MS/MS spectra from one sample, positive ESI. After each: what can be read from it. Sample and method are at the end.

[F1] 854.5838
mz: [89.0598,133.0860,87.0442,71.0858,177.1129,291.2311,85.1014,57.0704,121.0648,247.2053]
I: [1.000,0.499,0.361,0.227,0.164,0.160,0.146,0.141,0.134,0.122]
ion: ["C4H9O2+","C6H13O3+","C4H7O2+","C5H11+","C8H17O4+","C19H31O2+","C6H13+","C4H9+","C8H9O+","C17H27O+"]
Tentatively CCCCCCCCCc1ccc(OCCOCCOCCOCCOCCOCCOCCOCCOCCOCCOCCOCCOCCOCCO)cc1 or a related isomer (C43H80O15, [M+NH4]+). Class: Phenol ethers. Estimated probability 0.52. It comes off at 156 s.
Structure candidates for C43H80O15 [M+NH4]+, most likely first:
  CCCCCCCCCc1ccc(OCCOCCOCCOCCOCCOCCOCCOCCOCCOCCOCCOCCOCCOCCO)cc1 33%
  CCC(C)CCC(CC)c1ccc(OCCOCCOCCOCCOCCOCCOCCOCCOCCOCCOCCOCCOCCOCCO)cc1 6%
  CCCCCCC(C)(C)c1ccc(OCCOCCOCCOCCOCCOCCOCCOCCOCCOCCOCCOCCOCCOCCO)cc1 4%
  none of these 57%

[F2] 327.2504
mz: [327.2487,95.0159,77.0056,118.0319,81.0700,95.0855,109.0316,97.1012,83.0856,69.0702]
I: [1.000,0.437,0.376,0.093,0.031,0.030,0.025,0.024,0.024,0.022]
Low-mass fragments fit 97.1012 C7H13+, 95.0855 C7H11+, 83.0856 C6H11+, 81.0700 C6H9+, 69.0702 C5H9+. No confident formula. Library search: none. It comes off at 157 s.

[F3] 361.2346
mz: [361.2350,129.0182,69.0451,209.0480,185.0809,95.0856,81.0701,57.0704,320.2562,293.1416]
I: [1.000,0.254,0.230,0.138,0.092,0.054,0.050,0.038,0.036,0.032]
ion: ["precursor","C5H5O4+",null,null,"C9H13O4+","C7H11+","C6H9+","C4H9+",null,null]
Best ion formula, uncertain: C20H34NaO4+. Estimated probability 0.53. It comes off at 154 s.
Structure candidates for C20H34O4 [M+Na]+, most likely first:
  11-Deoxy-PGE1, CCCCCC(O)C=CC1CCC(=O)C1CCCCCCC(=O)O 7%
  CC(CCC1(C)C(C)CCC2(CO)C(CO)=CCCC21)CC(=O)O 3%
  none of these 90%

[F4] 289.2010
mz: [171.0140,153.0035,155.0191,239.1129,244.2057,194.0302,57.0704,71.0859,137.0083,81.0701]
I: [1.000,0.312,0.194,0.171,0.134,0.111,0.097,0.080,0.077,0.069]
Low-mass fragments fit 81.0701 C6H9+, 71.0859 C5H11+, 57.0704 C4H9+. No confident formula. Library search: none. It comes off at 160 s.

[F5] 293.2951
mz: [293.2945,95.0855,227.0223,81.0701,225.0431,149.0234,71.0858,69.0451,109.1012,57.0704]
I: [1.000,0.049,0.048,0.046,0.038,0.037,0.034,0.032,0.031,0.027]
Low-mass fragments fit 109.1012 C8H13+, 95.0855 C7H11+, 81.0701 C6H9+, 71.0858 C5H11+, 69.0451 C3H5N2+, 57.0704 C4H9+. No confident formula. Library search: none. It comes off at 156 s.

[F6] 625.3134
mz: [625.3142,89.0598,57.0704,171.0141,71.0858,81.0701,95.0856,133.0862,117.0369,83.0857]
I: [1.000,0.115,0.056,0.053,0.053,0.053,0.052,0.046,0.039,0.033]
ion: ["precursor",null,"C4H9+ (piece *C(C)(C)C)","C3H7O8+","C5H11+","C6H9+","C7H11+",null,null,"C6H11+"]
Likely Cc1cc(CCC(=O)OCCOCCOCCOC(=O)CCc2cc(C)c(O)c(C(C)(C)C)c2)cc(C(C)(C)C)c1O (C34H50O8, [M+K]+). Class: Benzene and substituted derivatives. Another ion of the same compound would help confirm this. Estimated probability 0.71. It comes off at 159 s.

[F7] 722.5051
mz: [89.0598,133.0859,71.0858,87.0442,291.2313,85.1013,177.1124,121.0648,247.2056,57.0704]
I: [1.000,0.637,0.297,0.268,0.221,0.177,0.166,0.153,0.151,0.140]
ion: ["C4H9O2+","C6H13O3+","C5H11+","C4H7O2+","C19H31O2+","C6H13+","C8H17O4+","C8H9O+","C17H27O+","C4H9+"]
Tentatively CCCCCCCCCc1ccc(OCCOCCOCCOCCOCCOCCOCCOCCOCCOCCOCCO)cc1 or a related isomer (C37H68O12, [M+NH4]+). Estimated probability 0.53. It comes off at 157 s.
Structure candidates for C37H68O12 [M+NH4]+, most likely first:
  CCCCCCCCCc1ccc(OCCOCCOCCOCCOCCOCCOCCOCCOCCOCCOCCO)cc1 37%
  CCCCCCC(C)(C)c1ccc(OCCOCCOCCOCCOCCOCCOCCOCCOCCOCCOCCO)cc1 11%
  CCC(C)CCC(CC)c1ccc(OCCOCCOCCOCCOCCOCCOCCOCCOCCOCCOCCO)cc1 6%
  none of these 46%

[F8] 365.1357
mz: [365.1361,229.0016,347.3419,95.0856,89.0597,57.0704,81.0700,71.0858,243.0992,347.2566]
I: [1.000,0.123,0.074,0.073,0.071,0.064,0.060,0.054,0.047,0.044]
ion: ["precursor",null,null,"C7H11+",null,"C4H9+","C6H9+","C5H11+","C13H16NaO3+",null]
Ion C20H22NaO5+, likely [M+Na]+ of C20H22O5; structure open. Estimated probability 0.93. It comes off at 154 s.

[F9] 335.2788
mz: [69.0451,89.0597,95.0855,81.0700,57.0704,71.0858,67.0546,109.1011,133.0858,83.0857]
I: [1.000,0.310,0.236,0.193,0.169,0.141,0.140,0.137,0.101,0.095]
ion: [null,null,"C7H11+","C6H9+","C4H9+","C5H11+","C5H7+","C8H13+",null,"C6H11+"]
Ion C18H39O5+, likely [M+H]+ of C18H38O5; structure open. Estimated probability 0.90. It comes off at 155 s.
Structure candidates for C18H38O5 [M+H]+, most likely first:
  2-[2-[2-(2-decoxyethoxy)ethoxy]ethoxy]ethanol, CCCCCCCCCCOCCOCCOCCOCCO 22%
  none of these 78%

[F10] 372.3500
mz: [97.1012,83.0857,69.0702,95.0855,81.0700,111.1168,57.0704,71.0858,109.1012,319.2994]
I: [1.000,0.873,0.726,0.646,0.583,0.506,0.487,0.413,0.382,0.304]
Low-mass fragments fit 111.1168 C8H15+, 109.1012 C8H13+, 97.1012 C7H13+, 95.0855 C7H11+, 83.0857 C6H11+, 81.0700 C6H9+, 71.0858 C5H11+, 69.0702 C5H9+, 57.0704 C4H9+. No confident formula. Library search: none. It comes off at 153 s.

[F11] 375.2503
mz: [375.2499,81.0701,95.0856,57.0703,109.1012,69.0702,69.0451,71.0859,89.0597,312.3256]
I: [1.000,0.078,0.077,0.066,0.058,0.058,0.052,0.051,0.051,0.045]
ion: ["precursor","C6H9+","C7H11+","C4H9+","C8H13+","C5H9+",null,"C5H11+",null,null]
Best ion formula, uncertain: C21H36NaO4+. Estimated probability 0.55. It comes off at 159 s.

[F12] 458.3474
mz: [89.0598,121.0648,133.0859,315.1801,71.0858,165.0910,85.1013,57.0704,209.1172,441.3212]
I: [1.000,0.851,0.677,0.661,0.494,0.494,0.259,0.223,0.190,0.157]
ion: [null,"C8H9O+",null,"C16H27O6+","C5H11+","C10H13O2+","C6H13+","C4H9+","C12H17O3+","C25H45O6+ (NH3 lost)"]
Tentatively CCCCCCCCCc1ccc(OCCOCCOCCOCCOCCO)cc1 or a related isomer (C25H44O6, [M+NH4]+). Estimated probability 0.51. It comes off at 158 s.
Structure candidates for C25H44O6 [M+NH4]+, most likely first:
  CCCCCCC(C)(C)c1ccc(OCCOCCOCCOCCOCCO)cc1 28%
  CCCCCCCCCc1ccc(OCCOCCOCCOCCOCCO)cc1 14%
  none of these 58%

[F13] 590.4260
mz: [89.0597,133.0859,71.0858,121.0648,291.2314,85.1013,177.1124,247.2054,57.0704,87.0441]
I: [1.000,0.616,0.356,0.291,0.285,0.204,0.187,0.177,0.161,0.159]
ion: [null,null,"C5H11+","C8H9O+","C19H31O2+","C6H13+",null,"C17H27O+","C4H9+","C4H7O2+"]
Tentatively CCCCCCCCCc1ccc(OCCOCCOCCOCCOCCOCCOCCOCCO)cc1 or a related isomer (C31H56O9, [M+NH4]+). Estimated probability 0.52. It comes off at 158 s.
Structure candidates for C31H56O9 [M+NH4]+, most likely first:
  CCCCCCCCCc1ccc(OCCOCCOCCOCCOCCOCCOCCOCCO)cc1 30%
  CCCCCCC(C)(C)c1ccc(OCCOCCOCCOCCOCCOCCOCCOCCO)cc1 20%
  none of these 50%

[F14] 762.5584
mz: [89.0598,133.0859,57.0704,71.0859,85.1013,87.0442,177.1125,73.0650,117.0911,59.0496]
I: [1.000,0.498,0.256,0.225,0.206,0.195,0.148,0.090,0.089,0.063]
ion: ["C4H9O2+","C6H13O3+","C4H9+","C5H11+","C6H13+","C4H7O2+","C8H17O4+","C4H9O+","C6H13O2+","C3H7O+"]
Ion C37H80NO14+, likely [M+NH4]+ of C37H76O14; structure open. Class: Organooxygen compounds. Estimated probability 0.88. It comes off at 156 s.
Structure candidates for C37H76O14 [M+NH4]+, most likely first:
  CCCCCCCCCCCOCCOCCOCCOCCOCCOCCOCCOCCOCCOCCOCCOCCOCCO 46%
  none of these 54%

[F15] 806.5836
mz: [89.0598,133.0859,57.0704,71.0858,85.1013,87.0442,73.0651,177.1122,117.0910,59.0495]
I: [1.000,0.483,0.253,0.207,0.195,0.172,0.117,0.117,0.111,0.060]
ion: ["C4H9O2+","C6H13O3+","C4H9+","C5H11+","C6H13+","C4H7O2+","C4H9O+","C8H17O4+","C6H13O2+","C3H7O+"]
Tentatively CCCCCCCCCCCOCCOCCOCCOCCOCCOCCOCCOCCOCCOCCOCCOCCOCCOCCO or a related isomer (C39H80O15, [M+NH4]+). Class: Organooxygen compounds. Estimated probability 0.52. It comes off at 155 s.
Structure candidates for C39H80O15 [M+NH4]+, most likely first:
  CCCCCCCCCCCOCCOCCOCCOCCOCCOCCOCCOCCOCCOCCOCCOCCOCCOCCO 38%
  none of these 62%

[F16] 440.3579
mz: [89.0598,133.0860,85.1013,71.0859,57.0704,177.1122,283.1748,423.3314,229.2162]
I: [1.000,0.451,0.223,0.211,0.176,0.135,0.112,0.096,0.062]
ion: ["C4H9O2+","C6H13O3+","C6H13+","C5H11+","C4H9+","C8H17O4+","C12H27O7+","C22H47O7+ (NH3 lost)","C14H29O2+"]
Tentatively CCCCCCCCCCOCCOCCOCCOCCOCCOCCO or a related isomer (C22H46O7, [M+NH4]+). Estimated probability 0.64. It comes off at 154 s.
Structure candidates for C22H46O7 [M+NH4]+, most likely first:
  CCCCCCCCCCOCCOCCOCCOCCOCCOCCO 64%
  CC(C)CCCCCCCOCCOCCOCCOCCOCCOCCO 6%
  none of these 30%

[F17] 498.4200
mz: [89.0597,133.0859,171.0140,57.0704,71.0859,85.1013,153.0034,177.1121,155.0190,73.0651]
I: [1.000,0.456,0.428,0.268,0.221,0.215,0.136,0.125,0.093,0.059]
Low-mass fragments fit 133.0859 C6H13O3+, 89.0597 C4H9O2+, 85.1013 C6H13+, 73.0651 C4H9O+, 71.0859 C5H11+, 57.0704 C4H9+. No confident formula. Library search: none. It comes off at 156 s.

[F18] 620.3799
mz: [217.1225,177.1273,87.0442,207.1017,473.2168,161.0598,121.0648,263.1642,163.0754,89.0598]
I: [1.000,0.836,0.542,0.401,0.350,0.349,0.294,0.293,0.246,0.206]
ion: ["C14H17O2+","C12H17O+","C4H7O2+","C12H15O3+",null,"C10H9O2+","C8H9O+","C16H23O3+","C10H11O2+",null]
Ion C34H54NO9+, likely [M+NH4]+ of C34H50O9; structure open. Estimated probability 0.76. It comes off at 155 s.

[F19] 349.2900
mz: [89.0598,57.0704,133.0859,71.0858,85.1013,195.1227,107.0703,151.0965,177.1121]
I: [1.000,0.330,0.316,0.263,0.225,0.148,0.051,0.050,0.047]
Low-mass fragments fit 133.0859 C6H13O3+, 107.0703 C4H11O3+, 89.0598 C4H9O2+, 85.1013 C6H13+, 71.0858 C5H11+, 57.0704 C4H9+. No confident formula. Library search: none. It comes off at 157 s.

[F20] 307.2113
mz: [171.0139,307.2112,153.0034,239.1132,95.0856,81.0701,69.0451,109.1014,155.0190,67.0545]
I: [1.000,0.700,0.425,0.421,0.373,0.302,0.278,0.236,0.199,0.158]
Low-mass fragments fit 95.0856 C7H11+, 81.0701 C6H9+, 69.0451 C3H5N2+, 67.0545 C5H7+. No confident formula. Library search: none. It comes off at 159 s.

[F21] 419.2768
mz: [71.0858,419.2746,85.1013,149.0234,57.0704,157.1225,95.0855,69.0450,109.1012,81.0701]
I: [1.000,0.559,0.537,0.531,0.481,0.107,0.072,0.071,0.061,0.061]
Low-mass fragments fit 157.1225 C9H17O2+, 109.1012 C8H13+, 95.0855 C7H11+, 85.1013 C6H13+, 81.0701 C6H9+, 71.0858 C5H11+, 69.0450 C3H5N2+, 57.0704 C4H9+. Ranked ion formulas (unconfirmed): C23H40NaO5+ 0.12. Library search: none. It comes off at 159 s.

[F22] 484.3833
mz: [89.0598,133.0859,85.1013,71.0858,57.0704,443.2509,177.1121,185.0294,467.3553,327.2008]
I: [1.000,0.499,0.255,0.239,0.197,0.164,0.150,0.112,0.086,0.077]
ion: ["C4H9O2+","C6H13O3+","C6H13+","C5H11+","C4H9+",null,"C8H17O4+","C4H9O8+",null,"C14H31O8+"]
Tentatively CCCCCCCCCCOCCOCCOCCOCCOCCOCCOCCO or a related isomer (C24H50O8, [M+NH4]+). Estimated probability 0.66. It comes off at 154 s.
Structure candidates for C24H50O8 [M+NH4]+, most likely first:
  CCCCCCCCCCOCCOCCOCCOCCOCCOCCOCCO 66%
  none of these 34%

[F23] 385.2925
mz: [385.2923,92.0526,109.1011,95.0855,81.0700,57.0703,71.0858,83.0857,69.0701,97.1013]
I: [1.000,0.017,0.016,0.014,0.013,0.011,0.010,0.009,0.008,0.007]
ion: ["precursor",null,"C8H13+","C7H11+","C6H9+","C4H9+","C5H11+","C6H11+","C5H9+","C7H13+"]
Ion formula C20H42NaO5+; adduct and structure open. Another ion of the same compound would help confirm this. Estimated probability 0.98. It comes off at 160 s.

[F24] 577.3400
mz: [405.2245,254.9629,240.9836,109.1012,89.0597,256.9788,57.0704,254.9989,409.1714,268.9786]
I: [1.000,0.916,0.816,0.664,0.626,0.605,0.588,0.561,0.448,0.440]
Low-mass fragments fit 109.1012 C8H13+, 89.0597 C4H9O2+, 57.0704 C4H9+. No confident formula. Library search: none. It comes off at 155 s.

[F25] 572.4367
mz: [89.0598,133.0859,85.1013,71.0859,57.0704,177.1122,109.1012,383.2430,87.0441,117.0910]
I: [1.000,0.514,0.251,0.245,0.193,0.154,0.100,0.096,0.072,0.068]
ion: ["C4H9O2+","C6H13O3+","C6H13+","C5H11+","C4H9+","C8H17O4+","C8H13+",null,"C4H7O2+","C6H13O2+"]
Tentatively CCCCCCCCCCOCCOCCOCCOCCOCCOCCOCCOCCOCCO or a related isomer (C28H58O10, [M+NH4]+). Estimated probability 0.53. It comes off at 153 s.
Structure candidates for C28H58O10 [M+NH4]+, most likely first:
  CCCCCCCCCCOCCOCCOCCOCCOCCOCCOCCOCCOCCO 53%
  CC(C)CCCCCCCOCCOCCOCCOCCOCCOCCOCCOCCOCCO 4%
  none of these 43%

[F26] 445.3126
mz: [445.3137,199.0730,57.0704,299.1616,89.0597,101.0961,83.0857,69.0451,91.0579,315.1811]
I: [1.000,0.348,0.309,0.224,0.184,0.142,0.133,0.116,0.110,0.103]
ion: ["precursor",null,"C4H9+",null,"C4H9O2+","C6H13O+","C6H11+",null,null,null]
Tentatively CCCCCCCCCCOCCOCCOCCOCCOCCOCCO or a related isomer (C22H46O7, [M+Na]+). Another ion of the same compound would help confirm this. Estimated probability 0.57. It comes off at 154 s.

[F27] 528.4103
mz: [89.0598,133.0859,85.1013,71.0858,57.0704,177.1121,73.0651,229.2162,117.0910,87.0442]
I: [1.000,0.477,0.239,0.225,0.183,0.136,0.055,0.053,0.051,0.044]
ion: ["C4H9O2+","C6H13O3+","C6H13+","C5H11+","C4H9+","C8H17O4+","C4H9O+","C14H29O2+","C6H13O2+","C4H7O2+"]
Likely CCCCCCCCCCOCCOCCOCCOCCOCCOCCOCCOCCO or a close isomer (C26H54O9, [M+NH4]+). Estimated probability 0.71. It comes off at 153 s.
Structure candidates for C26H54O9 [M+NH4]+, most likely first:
  CCCCCCCCCCOCCOCCOCCOCCOCCOCCOCCOCCO 71%
  none of these 29%

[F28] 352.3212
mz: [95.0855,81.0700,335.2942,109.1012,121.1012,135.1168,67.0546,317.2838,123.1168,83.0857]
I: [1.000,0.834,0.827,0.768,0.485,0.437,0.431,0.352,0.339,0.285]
ion: ["C7H11+","C6H9+","C22H39O2+ (NH3 lost)","C8H13+","C9H13+","C10H15+","C5H7+","C22H37O+ (H2O + NH3 lost)","C9H15+","C6H11+"]
Ion C22H42NO2+, likely [M+NH4]+ of C22H38O2; structure open. Estimated probability 0.75. It comes off at 159 s.

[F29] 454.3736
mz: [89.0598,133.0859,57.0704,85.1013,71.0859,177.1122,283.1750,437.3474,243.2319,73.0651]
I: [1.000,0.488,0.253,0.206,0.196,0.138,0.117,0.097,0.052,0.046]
ion: ["C4H9O2+","C6H13O3+","C4H9+","C6H13+","C5H11+","C8H17O4+","C12H27O7+","C23H49O7+ (NH3 lost)","C15H31O2+","C4H9O+"]
Tentatively CCCCCCCCCCCOCCOCCOCCOCCOCCOCCO or a related isomer (C23H48O7, [M+NH4]+). Estimated probability 0.67. It comes off at 157 s.
Structure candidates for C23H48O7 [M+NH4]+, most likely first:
  CCCCCCCCCCCOCCOCCOCCOCCOCCOCCO 67%
  none of these 33%

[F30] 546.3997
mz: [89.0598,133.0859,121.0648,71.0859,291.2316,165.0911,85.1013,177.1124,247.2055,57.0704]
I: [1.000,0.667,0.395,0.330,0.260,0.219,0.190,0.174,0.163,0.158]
ion: [null,null,"C8H9O+","C5H11+","C19H31O2+","C10H13O2+","C6H13+",null,"C17H27O+","C4H9+"]
Tentatively CCCCCCCCCc1ccc(OCCOCCOCCOCCOCCOCCOCCO)cc1 or a related isomer (C29H52O8, [M+NH4]+). Estimated probability 0.52. It comes off at 158 s.
Structure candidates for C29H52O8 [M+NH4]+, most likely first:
  CCCCCCCCCc1ccc(OCCOCCOCCOCCOCCOCCOCCO)cc1 22%
  CCCCCCC(C)(C)c1ccc(OCCOCCOCCOCCOCCOCCOCCO)cc1 18%
  none of these 60%

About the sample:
MS platform: Q Exactive
This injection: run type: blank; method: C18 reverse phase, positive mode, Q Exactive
Project: ONR Primary - plasma
MassIVE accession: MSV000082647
